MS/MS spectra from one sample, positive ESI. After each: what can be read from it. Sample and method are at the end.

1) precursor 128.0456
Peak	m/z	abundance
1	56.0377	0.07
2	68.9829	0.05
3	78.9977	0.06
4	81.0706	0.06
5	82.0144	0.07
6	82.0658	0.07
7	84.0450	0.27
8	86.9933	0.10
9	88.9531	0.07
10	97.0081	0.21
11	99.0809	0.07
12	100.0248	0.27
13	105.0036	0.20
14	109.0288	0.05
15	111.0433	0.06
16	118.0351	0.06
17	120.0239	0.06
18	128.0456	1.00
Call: Ion formula probably C4H6N3O2+. Possibly formed in the source. RT 44 s.

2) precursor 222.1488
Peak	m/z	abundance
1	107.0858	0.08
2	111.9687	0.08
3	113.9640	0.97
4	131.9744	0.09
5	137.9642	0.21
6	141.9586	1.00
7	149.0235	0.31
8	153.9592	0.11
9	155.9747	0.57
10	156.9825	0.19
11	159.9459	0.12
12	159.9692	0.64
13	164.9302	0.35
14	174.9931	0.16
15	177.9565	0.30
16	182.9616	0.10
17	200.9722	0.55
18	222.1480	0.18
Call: Composition C13H20NO2+; not identified further. This ion alone may not settle the call. Some main peaks are unassigned, so the spectrum may be mixed. RT 240 s.

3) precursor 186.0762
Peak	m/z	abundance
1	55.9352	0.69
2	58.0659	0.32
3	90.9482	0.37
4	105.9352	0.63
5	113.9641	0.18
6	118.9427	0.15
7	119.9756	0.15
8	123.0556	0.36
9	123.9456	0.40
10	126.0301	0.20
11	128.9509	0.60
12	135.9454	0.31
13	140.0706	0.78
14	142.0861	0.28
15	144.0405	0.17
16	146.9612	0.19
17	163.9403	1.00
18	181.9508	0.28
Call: Composition C8H12NO4+; not identified further. This ion alone may not settle the call. Some main peaks are unassigned, so the spectrum may be mixed. RT 38 s.

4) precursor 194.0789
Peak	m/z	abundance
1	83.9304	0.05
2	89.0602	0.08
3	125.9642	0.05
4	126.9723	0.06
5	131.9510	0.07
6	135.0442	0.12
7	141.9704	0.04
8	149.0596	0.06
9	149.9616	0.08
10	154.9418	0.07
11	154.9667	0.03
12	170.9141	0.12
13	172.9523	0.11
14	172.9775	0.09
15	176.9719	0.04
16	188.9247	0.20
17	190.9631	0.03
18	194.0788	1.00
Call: Composition C8H13NNaO3+; not identified further. This ion alone may not settle the call. RT 119 s.

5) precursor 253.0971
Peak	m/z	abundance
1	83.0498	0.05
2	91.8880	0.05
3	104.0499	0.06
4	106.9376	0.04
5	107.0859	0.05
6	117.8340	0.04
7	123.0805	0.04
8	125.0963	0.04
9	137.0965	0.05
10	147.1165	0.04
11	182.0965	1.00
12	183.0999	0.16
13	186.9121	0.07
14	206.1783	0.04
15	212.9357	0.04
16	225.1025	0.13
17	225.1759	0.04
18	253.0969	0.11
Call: [M+H]+ of C15H12N2O2, probably phenytoin, O=C1NC(=O)C(c2ccccc2)(c2ccccc2)N1. (p = 0.70). RT 223 s.
Chance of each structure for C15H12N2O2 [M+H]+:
- phenytoin, O=C1NC(=O)C(c2ccccc2)(c2ccccc2)N1, p=0.70
- 5-imino-4,4-diphenyl-1,3-oxazolidin-2-one, N=C1OC(=O)NC1(c1ccccc1)c1ccccc1, p=0.07
- 5,5-diphenylpyrazolidine-3,4-dione, O=C1NNC(c2ccccc2)(c2ccccc2)C1=O, p=0.06
- 6,6-diphenyl-4H-1,3,4-oxadiazin-5-one, O=C1NN=COC1(c1ccccc1)c1ccccc1, p=0.04
- not listed, p=0.13
Peak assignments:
- 83.0498 C5H7O+
- 104.0499 C7H6N+
- 182.0965 C13H12N+
- 225.1025 C14H13N2O+
- 253.0969 precursor

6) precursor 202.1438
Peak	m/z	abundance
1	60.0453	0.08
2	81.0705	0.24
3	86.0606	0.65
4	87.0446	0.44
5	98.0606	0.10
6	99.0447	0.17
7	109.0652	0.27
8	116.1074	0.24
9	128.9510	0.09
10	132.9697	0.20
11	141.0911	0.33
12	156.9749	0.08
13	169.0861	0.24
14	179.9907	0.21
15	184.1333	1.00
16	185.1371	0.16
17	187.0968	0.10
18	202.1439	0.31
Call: Likely formula C10H19NO3 ([M+H]+, ion C10H20NO3+). (p = 0.88). RT 50 s.
Peak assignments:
- 60.0453 C2H6NO+
- 81.0705 C6H9+
- 86.0606 C4H8NO+
- 87.0446 C4H7O2+
- 98.0606 C5H8NO+
- 99.0447 C5H7O2+
- 109.0652 C7H9O+
- 116.1074 C6H14NO+
- 141.0911 C8H13O2+
- 184.1333 C10H18NO2+
- 202.1439 precursor

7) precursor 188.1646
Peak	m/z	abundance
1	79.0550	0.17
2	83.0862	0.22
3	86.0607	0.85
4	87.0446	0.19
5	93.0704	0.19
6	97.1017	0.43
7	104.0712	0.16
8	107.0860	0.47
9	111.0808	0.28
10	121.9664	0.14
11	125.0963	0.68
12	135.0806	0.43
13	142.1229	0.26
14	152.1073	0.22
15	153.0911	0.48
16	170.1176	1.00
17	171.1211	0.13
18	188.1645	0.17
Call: Likely formula C10H21NO2 ([M+H]+, ion C10H22NO2+). (p = 0.92). RT 141 s.
Peak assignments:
- 79.0550 C6H7+
- 83.0862 C6H11+
- 86.0607 C4H8NO+
- 87.0446 C4H7O2+
- 93.0704 C7H9+
- 97.1017 C7H13+
- 104.0712 C4H10NO2+
- 107.0860 C8H11+
- 111.0808 C7H11O+
- 125.0963 C8H13O+
- 142.1229 C8H16NO+
- 188.1645 precursor

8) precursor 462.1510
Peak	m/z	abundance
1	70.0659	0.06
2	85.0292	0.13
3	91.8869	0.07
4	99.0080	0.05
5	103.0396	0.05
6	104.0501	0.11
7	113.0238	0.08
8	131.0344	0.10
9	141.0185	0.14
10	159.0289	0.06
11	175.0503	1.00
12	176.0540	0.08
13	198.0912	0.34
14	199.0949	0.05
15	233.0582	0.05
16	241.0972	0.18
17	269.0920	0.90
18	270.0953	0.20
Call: Likely O=C1NC(=O)C(c2ccccc2)(c2ccc(OC3OC(C(=O)O)C(O)C(O)C3O)cc2)N1 or a close isomer (C21H20N2O9, [M+NH4]+). Class: Organooxygen compounds. (p = 0.71). RT 159 s.
Chance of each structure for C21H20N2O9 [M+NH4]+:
- O=C1NC(=O)C(c2ccccc2)(c2ccc(OC3OC(C(=O)O)C(O)C(O)C3O)cc2)N1, p=0.71
- not listed, p=0.29
Peak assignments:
- 70.0659 C4H8N+
- 85.0292 C4H5O2+
- 99.0080 C4H3O3+
- 103.0396 C4H7O3+
- 104.0501 C7H6N+
- 113.0238 C5H5O3+
- 131.0344 C5H7O4+
- 141.0185 C6H5O4+
- 159.0289 C6H7O5+
- 175.0503 C9H7N2O2+
- 198.0912 C13H12NO+
- 241.0972 C14H13N2O2+
- 269.0920 C15H13N2O3+

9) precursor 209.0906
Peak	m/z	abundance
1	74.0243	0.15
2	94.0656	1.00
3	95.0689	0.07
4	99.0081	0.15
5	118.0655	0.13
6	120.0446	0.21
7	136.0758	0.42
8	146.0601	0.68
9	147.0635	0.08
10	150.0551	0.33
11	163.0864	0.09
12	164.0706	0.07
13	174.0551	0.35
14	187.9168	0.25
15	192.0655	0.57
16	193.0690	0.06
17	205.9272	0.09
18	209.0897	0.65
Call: Mass differences fit NH3 to 192.0655, H2O + NH3 to 174.0551. Fragments with one fitting formula: 150.0551 C8H8NO2+, 146.0601 C9H8NO+, 136.0758 C8H10NO+, 118.0655 C8H8N+, 99.0081 C4H3O3+, 94.0656 C6H8N+, 74.0243 C2H4NO2+. Often a marker: 136.0758 (tyrosine immonium); isomers are possible. RT 31 s.

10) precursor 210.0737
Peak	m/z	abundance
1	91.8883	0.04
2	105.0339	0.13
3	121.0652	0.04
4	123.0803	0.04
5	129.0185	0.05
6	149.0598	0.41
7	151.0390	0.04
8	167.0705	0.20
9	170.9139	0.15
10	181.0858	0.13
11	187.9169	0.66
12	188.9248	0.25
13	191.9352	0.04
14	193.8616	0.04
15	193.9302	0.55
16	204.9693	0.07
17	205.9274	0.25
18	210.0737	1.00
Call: Composition C8H13NNaO4+; not identified further. This ion alone may not settle the call. Some main peaks are unassigned, so the spectrum may be mixed. RT 53 s.

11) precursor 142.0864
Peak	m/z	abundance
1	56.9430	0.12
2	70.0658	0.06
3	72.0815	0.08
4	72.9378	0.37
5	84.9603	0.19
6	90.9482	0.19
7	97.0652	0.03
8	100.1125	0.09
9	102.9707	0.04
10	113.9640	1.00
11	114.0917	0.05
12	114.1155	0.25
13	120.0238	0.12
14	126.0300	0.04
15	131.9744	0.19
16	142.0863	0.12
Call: Ion formula probably C7H12NO2+. Some main peaks are unassigned, so the spectrum may be mixed. RT 32 s.

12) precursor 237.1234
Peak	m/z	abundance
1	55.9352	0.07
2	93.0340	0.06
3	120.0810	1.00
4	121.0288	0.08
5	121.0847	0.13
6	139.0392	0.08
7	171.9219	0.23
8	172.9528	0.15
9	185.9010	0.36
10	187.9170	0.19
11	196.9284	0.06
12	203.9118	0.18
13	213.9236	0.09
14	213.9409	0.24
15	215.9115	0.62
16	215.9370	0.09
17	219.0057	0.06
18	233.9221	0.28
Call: Likely formula C12H16N2O3 ([M+H]+, ion C12H17N2O3+). Some main peaks are unassigned, so the spectrum may be mixed. RT 38 s.

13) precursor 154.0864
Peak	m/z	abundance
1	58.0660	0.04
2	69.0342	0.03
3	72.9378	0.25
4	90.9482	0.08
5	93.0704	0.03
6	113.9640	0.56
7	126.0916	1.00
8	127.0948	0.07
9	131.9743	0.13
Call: Tentatively Levetiracetam acid, CCC(C(=O)O)N1CCCC1=O or a related isomer (C8H13NO3, [M+H-H2O]+). (p = 0.63). RT 118 s.
Chance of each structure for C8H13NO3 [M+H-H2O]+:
- Levetiracetam acid, CCC(C(=O)O)N1CCCC1=O, p=0.40
- not listed, p=0.60
Peak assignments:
- 126.0916 C7H12NO+

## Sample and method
Organism or sample type: Homo sapiens
MS platform: Q Exactive
Study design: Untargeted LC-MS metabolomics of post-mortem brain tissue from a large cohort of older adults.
Sample metadata: material: brain tissue
Dataset: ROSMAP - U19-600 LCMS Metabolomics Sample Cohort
